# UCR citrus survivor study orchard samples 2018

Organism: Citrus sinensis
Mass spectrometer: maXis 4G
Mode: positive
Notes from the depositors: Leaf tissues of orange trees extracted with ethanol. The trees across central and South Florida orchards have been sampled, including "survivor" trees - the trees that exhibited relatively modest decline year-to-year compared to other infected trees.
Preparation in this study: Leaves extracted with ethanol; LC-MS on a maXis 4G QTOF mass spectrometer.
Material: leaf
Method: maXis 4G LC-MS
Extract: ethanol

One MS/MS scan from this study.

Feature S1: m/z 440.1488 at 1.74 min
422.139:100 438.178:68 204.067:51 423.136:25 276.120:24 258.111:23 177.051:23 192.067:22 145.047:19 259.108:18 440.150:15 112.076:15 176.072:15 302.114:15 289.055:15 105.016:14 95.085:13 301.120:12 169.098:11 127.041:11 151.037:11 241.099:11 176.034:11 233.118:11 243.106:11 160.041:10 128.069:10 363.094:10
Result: Small ions: 112.076 C6H10NO+, 95.085 C7H11+.
